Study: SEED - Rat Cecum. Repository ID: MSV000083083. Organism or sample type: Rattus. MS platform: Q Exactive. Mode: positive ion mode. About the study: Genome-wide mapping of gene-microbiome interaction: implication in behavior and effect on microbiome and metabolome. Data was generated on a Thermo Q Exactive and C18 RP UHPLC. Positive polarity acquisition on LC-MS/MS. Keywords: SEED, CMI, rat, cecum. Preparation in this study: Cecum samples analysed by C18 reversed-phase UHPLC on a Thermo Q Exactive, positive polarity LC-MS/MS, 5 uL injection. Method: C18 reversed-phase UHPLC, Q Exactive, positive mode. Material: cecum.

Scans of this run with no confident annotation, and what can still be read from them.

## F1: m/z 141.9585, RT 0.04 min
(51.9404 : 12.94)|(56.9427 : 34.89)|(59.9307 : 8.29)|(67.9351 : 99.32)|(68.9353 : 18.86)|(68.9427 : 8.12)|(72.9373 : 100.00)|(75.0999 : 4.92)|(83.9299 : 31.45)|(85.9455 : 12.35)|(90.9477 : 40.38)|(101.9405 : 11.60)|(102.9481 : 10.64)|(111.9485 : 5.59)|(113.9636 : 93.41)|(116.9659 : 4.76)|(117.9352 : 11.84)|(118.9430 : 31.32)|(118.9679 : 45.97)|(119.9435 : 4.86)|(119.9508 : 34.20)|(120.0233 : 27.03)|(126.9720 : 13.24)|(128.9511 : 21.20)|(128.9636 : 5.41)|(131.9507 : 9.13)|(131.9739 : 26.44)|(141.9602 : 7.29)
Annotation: Likely inorganic or metal-containing ion.

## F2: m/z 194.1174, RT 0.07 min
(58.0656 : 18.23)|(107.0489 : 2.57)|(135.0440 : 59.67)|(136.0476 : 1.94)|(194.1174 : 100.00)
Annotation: [M]+ of C11H16NO2; best candidate, uncertain: (4-carboxyphenyl)methyl-trimethylazanium, C[N+](C)(C)Cc1ccc(C(=O)O)cc1.
Possible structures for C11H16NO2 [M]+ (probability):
(4-carboxyphenyl)methyl-trimethylazanium, C[N+](C)(C)Cc1ccc(C(=O)O)cc1 (0.58)
(3-carboxyphenyl)methyl-trimethylazanium, C[N+](C)(C)Cc1cccc(C(=O)O)c1 (0.06)
other (0.36)
Peak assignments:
m/z 58.0656 C3H8N+
m/z 107.0489 C7H7O+
m/z 135.0440 C8H7O2+
m/z 194.1174 C11H16NO2+ (precursor)

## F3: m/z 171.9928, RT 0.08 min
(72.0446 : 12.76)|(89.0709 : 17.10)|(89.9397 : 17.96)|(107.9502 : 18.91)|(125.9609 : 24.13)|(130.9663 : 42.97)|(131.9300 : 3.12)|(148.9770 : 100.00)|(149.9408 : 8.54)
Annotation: Likely inorganic or metal-containing ion.

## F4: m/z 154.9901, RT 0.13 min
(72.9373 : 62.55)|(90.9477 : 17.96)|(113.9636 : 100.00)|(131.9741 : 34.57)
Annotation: Likely inorganic or metal-containing ion.

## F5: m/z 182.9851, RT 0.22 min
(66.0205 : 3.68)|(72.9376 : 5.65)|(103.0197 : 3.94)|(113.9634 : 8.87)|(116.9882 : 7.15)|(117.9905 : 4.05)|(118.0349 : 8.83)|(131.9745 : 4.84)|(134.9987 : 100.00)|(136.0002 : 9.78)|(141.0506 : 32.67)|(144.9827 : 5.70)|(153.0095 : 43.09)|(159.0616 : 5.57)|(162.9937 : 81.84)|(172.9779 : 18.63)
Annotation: Likely inorganic or metal-containing ion. This scan alone may not settle the call.

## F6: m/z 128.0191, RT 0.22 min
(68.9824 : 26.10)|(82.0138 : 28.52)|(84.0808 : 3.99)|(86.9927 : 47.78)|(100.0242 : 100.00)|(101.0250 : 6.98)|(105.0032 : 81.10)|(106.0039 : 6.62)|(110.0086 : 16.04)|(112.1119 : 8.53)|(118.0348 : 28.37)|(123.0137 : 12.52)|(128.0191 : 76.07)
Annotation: Probably not a sample metabolite as such: magnesium adduct ion, MgC3H6NO3+.

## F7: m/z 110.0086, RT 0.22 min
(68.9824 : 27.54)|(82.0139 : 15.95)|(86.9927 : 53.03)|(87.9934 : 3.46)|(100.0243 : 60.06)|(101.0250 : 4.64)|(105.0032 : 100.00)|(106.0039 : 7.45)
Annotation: Probably not a sample metabolite as such: magnesium adduct ion, MgC3H4NO2+.

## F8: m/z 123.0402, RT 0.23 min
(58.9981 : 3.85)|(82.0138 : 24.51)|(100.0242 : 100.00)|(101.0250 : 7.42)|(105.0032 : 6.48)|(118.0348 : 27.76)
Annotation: Probably not a sample metabolite as such: magnesium adduct ion, MgC4H7N2O+.

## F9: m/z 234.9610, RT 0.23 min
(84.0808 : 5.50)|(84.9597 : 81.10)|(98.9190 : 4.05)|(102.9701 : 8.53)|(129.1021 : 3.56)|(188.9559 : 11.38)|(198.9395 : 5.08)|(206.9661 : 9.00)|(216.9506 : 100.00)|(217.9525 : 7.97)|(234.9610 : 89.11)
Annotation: Likely inorganic or metal-containing ion.

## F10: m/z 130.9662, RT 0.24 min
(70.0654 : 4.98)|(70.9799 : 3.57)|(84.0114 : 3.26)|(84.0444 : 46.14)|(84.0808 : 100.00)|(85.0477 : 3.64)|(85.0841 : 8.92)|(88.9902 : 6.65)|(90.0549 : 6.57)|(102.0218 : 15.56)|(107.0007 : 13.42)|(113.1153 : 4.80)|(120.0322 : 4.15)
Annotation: Probably not a sample metabolite as such: iron adduct ion, FeC2H5NO2+. This scan alone may not settle the call.

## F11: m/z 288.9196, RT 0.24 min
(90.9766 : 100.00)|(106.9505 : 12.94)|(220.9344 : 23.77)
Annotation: Likely inorganic or metal-containing ion.

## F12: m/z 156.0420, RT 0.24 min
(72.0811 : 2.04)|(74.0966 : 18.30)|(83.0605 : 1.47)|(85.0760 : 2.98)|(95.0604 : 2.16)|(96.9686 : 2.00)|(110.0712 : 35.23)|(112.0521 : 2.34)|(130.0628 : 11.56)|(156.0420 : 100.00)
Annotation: Likely inorganic or metal-containing ion. This scan alone may not settle the call.

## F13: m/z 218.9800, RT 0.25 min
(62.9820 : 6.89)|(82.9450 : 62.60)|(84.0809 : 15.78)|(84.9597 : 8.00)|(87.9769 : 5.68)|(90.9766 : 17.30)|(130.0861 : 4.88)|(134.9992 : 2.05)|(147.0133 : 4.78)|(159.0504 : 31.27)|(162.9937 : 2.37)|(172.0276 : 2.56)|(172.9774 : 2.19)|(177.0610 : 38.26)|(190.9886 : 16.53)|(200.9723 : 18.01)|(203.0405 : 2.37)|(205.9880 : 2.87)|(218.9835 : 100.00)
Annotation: Likely inorganic or metal-containing ion. This scan alone may not settle the call.

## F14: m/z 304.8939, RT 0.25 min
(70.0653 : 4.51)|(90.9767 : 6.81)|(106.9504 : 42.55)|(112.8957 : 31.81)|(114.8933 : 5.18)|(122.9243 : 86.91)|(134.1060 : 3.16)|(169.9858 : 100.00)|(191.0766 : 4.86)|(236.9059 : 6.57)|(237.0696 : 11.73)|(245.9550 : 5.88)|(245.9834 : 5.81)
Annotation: Likely inorganic or metal-containing ion.

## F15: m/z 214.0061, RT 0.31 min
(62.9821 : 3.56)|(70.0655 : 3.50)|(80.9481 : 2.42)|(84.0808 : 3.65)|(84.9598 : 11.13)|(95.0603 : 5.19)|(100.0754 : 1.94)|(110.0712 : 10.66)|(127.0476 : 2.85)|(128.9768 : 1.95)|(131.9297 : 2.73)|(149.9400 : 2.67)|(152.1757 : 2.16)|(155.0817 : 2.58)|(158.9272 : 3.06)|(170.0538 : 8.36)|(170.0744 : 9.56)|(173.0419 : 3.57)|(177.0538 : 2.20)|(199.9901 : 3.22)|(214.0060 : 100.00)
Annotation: Formula: undetermined. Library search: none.

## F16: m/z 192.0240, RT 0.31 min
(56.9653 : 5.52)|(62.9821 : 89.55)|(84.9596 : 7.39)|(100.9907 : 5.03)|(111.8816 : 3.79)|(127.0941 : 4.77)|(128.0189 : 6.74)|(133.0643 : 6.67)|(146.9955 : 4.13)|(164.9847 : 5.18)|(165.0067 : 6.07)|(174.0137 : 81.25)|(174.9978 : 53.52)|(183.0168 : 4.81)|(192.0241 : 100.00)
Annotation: Mass differences fit NH3 to 174.9978, H2O to 174.0137, C5H7NO3 to 62.9821. Formula: undetermined. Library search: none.

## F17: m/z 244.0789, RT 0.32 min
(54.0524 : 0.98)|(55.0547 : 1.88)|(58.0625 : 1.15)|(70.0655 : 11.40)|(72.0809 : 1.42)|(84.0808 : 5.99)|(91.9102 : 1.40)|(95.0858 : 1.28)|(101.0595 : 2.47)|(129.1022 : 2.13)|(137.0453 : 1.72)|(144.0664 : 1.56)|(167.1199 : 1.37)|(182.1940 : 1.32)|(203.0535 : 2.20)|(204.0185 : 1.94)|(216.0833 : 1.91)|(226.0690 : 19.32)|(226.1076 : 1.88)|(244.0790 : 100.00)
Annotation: Tentative composition C8H15NNaO6+.
Peak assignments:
m/z 55.0547 C4H7+
m/z 70.0655 C4H8N+
m/z 72.0809 C4H10N+
m/z 84.0808 C5H10N+
m/z 95.0858 C7H11+
m/z 101.0595 C5H9O2+
m/z 216.0833 C7H15NNaO5+
m/z 226.0690 C8H13NNaO5+
m/z 244.0790 C8H15NNaO6+ (precursor)

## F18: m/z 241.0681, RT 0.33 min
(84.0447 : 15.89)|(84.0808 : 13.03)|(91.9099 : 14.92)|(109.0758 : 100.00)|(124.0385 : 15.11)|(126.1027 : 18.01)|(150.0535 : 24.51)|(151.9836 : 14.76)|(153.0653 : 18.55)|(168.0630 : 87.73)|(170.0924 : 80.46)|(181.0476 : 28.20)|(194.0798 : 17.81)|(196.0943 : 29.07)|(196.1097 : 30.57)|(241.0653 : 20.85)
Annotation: Mass differences fit C2H4O2 to 181.0476. Fragments with one fitting formula: 170.0924 C7H12N3O2+, 109.0758 C6H9N2+, 84.0447 C4H6NO+. Often a marker: 84.0447 (glutamate or glutamine fragment); isomers are possible. Formula: undetermined. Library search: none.

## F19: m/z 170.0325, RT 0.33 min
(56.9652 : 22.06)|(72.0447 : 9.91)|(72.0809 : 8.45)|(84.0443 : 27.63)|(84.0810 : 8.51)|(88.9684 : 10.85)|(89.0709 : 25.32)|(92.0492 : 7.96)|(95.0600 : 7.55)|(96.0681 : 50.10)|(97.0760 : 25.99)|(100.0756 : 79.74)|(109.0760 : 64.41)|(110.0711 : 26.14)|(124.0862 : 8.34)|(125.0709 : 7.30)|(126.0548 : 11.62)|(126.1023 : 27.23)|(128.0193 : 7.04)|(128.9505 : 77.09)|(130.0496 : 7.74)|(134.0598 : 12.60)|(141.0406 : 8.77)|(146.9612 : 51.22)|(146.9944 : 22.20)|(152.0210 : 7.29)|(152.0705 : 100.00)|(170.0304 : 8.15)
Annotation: Likely inorganic or metal-containing ion. This scan alone may not settle the call.
